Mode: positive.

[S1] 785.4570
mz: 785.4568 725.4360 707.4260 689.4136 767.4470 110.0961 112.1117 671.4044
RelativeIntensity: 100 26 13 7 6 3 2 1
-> Neutral losses: H2O to 767.4470, C2H4O2 to 725.4360. By mass alone: 112.1117 C7H14N+, 110.0961 C7H12N+. RT 9.1 min.

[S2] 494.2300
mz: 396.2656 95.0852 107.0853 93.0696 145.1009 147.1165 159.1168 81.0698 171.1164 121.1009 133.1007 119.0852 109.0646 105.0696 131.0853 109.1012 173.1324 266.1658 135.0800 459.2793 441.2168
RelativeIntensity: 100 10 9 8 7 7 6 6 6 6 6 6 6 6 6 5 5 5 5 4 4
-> By mass alone: 171.1164 C13H15+, 159.1168 C12H15+, 147.1165 C11H15+, 119.0852 C9H11+, 107.0853 C8H11+, 95.0852 C7H11+, 93.0696 C7H9+, 81.0698 C6H9+. RT 9.1 min.

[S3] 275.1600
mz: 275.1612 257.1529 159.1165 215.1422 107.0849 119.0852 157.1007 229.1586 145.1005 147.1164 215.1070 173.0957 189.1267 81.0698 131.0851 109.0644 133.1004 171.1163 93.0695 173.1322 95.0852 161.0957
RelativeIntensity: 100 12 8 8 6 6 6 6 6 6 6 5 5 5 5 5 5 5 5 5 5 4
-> By mass alone: 147.1164 C11H15+, 119.0852 C9H11+, 109.0644 C7H9O+, 107.0849 C8H11+, 95.0852 C7H11+, 93.0695 C7H9+, 81.0698 C6H9+. RT 9.0 min.

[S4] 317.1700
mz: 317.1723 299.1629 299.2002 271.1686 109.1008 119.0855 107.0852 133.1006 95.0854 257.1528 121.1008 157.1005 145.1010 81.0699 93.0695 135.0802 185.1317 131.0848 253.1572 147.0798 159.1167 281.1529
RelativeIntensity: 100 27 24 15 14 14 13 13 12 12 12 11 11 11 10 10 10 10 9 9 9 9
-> By mass alone: 135.0802 C9H11O+, 131.0848 C10H11+, 119.0855 C9H11+, 109.1008 C8H13+, 107.0852 C8H11+, 95.0854 C7H11+, 93.0695 C7H9+, 81.0699 C6H9+. RT 9.0 min.

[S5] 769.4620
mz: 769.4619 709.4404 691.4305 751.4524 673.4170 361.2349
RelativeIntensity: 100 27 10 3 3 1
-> Neutral losses: H2O to 751.4524, C2H4O2 to 709.4404. RT 9.0 min.

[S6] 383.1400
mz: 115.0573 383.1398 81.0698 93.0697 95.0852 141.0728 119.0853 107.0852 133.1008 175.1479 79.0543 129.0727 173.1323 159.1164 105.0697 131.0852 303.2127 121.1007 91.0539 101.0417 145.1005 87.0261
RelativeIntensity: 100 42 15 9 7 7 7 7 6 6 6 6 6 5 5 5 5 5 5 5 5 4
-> By mass alone: 173.1323 C13H17+, 159.1164 C12H15+, 119.0853 C9H11+, 107.0852 C8H11+, 95.0852 C7H11+, 93.0697 C7H9+, 81.0698 C6H9+, 79.0543 C6H7+. RT 8.9 min.

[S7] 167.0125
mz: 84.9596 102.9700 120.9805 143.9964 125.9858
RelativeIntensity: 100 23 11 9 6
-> Reads as inorganic or metal-containing ion. RT 9.0 min.

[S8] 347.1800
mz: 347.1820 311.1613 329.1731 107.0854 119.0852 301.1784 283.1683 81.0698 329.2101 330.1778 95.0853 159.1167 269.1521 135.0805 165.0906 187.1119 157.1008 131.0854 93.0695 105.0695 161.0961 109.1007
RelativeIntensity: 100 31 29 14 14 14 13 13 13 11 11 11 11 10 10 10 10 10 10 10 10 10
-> By mass alone: 159.1167 C12H15+, 157.1008 C12H13+, 135.0805 C9H11O+, 131.0854 C10H11+, 119.0852 C9H11+, 107.0854 C8H11+, 95.0853 C7H11+, 81.0698 C6H9+. RT 8.9 min.

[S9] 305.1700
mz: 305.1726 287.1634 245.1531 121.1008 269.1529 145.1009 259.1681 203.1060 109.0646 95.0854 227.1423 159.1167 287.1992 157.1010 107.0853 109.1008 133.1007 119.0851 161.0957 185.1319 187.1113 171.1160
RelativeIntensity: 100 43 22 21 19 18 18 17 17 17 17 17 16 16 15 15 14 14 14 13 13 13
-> By mass alone: 159.1167 C12H15+, 157.1010 C12H13+, 119.0851 C9H11+, 109.1008 C8H13+, 109.0646 C7H9O+, 107.0853 C8H11+, 95.0854 C7H11+. RT 9.1 min.

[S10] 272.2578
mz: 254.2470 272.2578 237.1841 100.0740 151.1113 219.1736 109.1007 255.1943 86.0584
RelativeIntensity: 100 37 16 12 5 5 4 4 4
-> Neutral losses: H2O to 254.2470. Ion C16H34NO2+, likely [M+H]+ of C16H33NO2; structure open. A better scan would help confirm this. RT 9.1 min.

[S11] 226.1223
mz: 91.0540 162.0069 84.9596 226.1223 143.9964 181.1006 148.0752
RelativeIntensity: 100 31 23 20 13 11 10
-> Neutral losses: CH3NO to 181.1006, C6H6 to 148.0752. Ion C15H16NO+, likely [M+H]+ of C15H15NO; structure open. RT 9.0 min.
Candidates for C15H15NO [M+H]+, with the chance of each: N-Benzyl-2-phenylacetamide, O=C(Cc1ccccc1)NCc1ccccc1 35%; N,N-dibenzylformamide, O=CN(Cc1ccccc1)Cc1ccccc1 4%; not listed 61%

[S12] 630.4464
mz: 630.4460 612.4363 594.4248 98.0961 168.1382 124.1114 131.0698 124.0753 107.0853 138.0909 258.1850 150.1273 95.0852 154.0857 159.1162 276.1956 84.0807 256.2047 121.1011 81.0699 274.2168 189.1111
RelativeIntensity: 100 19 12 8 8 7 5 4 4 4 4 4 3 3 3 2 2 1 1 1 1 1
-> Neutral losses: H2O to 612.4363, 2 H2O to 594.4248. Ion C36H60N3O6+, likely [M+H]+ of C36H59N3O6; structure open. RT 8.9 min.

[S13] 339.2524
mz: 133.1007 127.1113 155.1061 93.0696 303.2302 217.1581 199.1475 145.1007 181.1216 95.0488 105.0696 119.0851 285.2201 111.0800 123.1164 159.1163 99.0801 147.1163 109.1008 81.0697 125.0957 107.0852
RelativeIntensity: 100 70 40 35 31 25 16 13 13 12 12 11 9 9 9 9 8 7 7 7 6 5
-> Neutral losses: 2 H2O to 303.2302. Ion C20H35O4+, likely [M+H]+ of C20H34O4; structure open. RT 9.0 min.

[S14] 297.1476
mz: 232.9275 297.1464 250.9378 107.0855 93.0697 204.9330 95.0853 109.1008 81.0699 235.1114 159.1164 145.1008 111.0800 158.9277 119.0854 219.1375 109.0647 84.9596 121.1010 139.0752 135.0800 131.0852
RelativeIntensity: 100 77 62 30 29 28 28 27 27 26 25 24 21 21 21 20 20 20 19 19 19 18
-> Best ion formula, uncertain: C19H21O3+. Possibly formed in the source. RT 8.9 min.

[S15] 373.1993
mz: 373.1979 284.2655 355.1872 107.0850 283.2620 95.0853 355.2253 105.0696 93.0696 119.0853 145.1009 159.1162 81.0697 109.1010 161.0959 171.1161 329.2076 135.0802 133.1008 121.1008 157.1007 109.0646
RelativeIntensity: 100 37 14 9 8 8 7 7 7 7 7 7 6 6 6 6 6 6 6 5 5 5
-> Composition C22H29O5+; not identified further. A better scan would help confirm this. RT 9.0 min.
